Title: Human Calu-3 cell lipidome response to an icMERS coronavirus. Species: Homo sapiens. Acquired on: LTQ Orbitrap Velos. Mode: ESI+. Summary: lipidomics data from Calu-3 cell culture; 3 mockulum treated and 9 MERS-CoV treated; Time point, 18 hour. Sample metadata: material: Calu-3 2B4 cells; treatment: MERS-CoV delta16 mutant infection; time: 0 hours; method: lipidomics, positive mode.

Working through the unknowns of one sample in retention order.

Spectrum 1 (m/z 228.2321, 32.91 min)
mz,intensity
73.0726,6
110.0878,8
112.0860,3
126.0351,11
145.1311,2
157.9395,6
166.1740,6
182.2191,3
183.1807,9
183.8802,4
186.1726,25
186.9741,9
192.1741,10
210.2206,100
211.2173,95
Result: Neutral losses: H2O to 210.2206. Best ion formula, uncertain: C14H30NO+. Some main peaks are unassigned, so the spectrum may be mixed.

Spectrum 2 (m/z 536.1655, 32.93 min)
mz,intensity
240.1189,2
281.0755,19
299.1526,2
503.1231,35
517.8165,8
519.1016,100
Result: Reads as siloxane background ion. This scan alone may not settle the call. Estimated probability 0.93.

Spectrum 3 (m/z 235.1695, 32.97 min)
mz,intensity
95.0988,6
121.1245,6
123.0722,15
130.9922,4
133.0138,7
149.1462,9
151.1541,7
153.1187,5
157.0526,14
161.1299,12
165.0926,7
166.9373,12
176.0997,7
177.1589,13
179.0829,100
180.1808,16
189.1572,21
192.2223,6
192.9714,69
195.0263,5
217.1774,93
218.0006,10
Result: Best ion formula, uncertain: C15H23O2+. This scan alone may not settle the call. Some main peaks are unassigned, so the spectrum may be mixed.

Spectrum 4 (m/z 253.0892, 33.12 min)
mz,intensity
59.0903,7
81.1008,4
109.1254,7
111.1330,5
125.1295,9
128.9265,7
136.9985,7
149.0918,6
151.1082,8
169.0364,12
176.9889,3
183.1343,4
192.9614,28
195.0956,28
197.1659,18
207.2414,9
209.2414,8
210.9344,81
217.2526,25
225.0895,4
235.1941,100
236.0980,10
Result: Small ions: 149.0918 C5H13N2O3+. Formula: undetermined. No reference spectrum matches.

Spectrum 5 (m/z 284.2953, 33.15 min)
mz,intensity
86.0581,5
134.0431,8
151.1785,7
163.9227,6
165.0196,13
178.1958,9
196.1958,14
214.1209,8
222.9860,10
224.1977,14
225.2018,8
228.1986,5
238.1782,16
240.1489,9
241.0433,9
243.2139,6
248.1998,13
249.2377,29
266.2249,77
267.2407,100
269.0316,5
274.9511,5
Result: Best ion formula, uncertain: C18H38NO+.

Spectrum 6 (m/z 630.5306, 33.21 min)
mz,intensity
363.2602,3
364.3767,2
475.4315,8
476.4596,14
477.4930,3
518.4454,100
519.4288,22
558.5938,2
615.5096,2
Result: Reads as inorganic or metal-containing ion. This scan alone may not settle the call. Estimated probability 0.78.

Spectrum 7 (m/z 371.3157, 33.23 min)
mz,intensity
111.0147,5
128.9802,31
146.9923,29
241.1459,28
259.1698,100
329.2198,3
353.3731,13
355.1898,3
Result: The ion is C22H43O4+. This scan alone may not settle the call. Some main peaks are unassigned, so the spectrum may be mixed.

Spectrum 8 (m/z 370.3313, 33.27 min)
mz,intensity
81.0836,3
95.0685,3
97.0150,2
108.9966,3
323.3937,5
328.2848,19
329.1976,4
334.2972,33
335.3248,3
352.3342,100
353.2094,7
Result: Neutral losses: C3H6 to 328.2848. Best ion formula, uncertain: C22H44NO3+. Some main peaks are unassigned, so the spectrum may be mixed.

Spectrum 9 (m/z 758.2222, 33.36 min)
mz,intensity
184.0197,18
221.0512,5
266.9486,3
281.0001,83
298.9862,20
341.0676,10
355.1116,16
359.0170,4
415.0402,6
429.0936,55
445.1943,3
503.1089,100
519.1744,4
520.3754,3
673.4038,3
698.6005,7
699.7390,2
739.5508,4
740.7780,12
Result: Reads as siloxane background ion. This scan alone may not settle the call. Estimated probability 0.93.

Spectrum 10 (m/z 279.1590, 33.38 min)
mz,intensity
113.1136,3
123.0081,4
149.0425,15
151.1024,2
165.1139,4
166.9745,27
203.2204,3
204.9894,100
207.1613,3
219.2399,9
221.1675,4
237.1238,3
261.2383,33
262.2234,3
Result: The ion is C16H23O4+. This scan alone may not settle the call. Some main peaks are unassigned, so the spectrum may be mixed.

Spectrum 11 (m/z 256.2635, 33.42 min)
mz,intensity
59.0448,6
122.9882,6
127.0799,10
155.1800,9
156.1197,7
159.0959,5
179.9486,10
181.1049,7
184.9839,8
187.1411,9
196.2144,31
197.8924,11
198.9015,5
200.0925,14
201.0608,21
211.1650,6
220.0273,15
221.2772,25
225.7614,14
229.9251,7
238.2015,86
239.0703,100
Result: Best ion formula, uncertain: C16H34NO+.

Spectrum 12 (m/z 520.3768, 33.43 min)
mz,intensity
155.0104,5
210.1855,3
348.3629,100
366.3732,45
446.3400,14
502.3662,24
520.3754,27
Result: Neutral losses: H2O to 502.3662. Assigned ions: 502.3662 C27H53NO5P+, 366.3732 C24H48NO+, 348.3629 C24H46N+. Likely the lipid LPC O-19:2 (C27H54NO6P, [M+H]+). Estimated probability 0.81.

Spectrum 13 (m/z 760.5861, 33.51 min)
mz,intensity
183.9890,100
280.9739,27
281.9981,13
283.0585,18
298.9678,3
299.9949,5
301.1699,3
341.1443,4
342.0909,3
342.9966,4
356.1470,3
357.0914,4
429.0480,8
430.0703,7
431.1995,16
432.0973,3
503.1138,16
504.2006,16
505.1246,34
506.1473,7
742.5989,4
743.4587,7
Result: Best ion formula, uncertain: C42H83NO8P+. This scan alone may not settle the call.

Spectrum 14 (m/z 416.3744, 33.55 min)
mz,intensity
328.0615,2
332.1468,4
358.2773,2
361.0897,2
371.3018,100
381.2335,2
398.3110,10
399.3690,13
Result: Tentative formulas, best first: C24H50NO4+, score 0.43. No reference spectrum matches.

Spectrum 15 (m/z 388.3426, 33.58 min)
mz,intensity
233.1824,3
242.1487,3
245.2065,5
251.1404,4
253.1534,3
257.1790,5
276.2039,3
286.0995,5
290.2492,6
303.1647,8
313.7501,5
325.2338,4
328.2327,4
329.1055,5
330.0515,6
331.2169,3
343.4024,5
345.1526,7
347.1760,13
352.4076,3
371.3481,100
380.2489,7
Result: Best ion formula, uncertain: C22H46NO4+. This scan alone may not settle the call. Some main peaks are unassigned, so the spectrum may be mixed.

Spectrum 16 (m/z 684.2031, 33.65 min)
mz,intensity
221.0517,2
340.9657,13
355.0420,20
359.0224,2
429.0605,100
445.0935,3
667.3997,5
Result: Reads as siloxane background ion. This scan alone may not settle the call. Estimated probability 0.93.

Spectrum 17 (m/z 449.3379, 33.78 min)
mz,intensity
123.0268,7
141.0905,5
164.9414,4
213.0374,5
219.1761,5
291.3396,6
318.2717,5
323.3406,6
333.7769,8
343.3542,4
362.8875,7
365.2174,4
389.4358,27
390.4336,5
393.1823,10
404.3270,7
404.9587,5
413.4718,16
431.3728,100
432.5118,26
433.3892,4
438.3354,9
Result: Best ion formula, uncertain: C26H45N2O4+. This scan alone may not settle the call. Some main peaks are unassigned, so the spectrum may be mixed.

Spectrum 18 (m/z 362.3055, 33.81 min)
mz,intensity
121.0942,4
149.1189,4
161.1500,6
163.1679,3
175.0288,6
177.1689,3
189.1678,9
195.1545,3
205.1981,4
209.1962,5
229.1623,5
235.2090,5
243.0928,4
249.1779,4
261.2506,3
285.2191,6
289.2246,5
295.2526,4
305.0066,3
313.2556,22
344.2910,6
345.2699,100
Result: Best ion formula, uncertain: C23H40NO2+. Some main peaks are unassigned, so the spectrum may be mixed.

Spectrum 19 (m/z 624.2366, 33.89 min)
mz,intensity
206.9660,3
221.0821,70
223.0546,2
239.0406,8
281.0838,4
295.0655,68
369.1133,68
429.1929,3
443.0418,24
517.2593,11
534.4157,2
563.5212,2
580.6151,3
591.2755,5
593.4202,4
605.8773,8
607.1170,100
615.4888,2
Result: Reads as siloxane background ion. This scan alone may not settle the call. Estimated probability 0.93.

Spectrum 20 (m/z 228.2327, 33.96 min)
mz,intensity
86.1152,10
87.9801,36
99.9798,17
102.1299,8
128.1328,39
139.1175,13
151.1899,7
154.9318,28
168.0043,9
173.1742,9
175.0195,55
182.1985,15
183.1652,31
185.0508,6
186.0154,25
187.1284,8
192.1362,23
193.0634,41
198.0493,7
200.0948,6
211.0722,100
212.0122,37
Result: Best ion formula, uncertain: C14H30NO+. This scan alone may not settle the call.

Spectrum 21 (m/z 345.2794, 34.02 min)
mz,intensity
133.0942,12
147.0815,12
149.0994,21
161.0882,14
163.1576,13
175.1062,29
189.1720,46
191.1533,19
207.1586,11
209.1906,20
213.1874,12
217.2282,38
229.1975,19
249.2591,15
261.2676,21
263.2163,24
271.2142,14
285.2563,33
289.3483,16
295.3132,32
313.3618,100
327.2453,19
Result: Best ion formula, uncertain: C23H37O2+. This scan alone may not settle the call. Some main peaks are unassigned, so the spectrum may be mixed.

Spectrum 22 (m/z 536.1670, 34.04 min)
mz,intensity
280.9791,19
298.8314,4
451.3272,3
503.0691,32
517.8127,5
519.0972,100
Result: Reads as siloxane background ion. This scan alone may not settle the call. Estimated probability 0.93.
